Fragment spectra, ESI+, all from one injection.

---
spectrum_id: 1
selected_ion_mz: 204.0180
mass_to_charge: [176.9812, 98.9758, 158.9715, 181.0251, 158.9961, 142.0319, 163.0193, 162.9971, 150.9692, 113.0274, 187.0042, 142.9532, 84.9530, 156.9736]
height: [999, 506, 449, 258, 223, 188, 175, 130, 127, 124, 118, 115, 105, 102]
Neutral losses: CH3NO to 158.9961. No formula scored well. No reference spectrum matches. Retention time: 1.7 min.

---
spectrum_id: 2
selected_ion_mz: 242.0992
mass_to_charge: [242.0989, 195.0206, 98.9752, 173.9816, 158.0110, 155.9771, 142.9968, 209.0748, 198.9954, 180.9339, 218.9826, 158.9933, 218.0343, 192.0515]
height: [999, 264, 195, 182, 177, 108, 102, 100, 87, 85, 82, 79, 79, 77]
Composition C9H17NNaO5+; not identified further. This ion alone may not settle the call. Retention time: 1.4 min.

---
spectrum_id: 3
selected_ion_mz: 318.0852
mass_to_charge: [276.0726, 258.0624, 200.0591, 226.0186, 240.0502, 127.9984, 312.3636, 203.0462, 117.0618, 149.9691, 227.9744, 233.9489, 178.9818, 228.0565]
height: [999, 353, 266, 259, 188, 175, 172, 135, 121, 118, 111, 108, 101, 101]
Neutral losses: C2H2O to 276.0726, C2H4O2 to 258.0624. No formula scored well. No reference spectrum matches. Retention time: 2.7 min.

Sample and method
Source: Mus musculus
Acquired on: maXis
Run details: health: autism spectrum disorder model
Project: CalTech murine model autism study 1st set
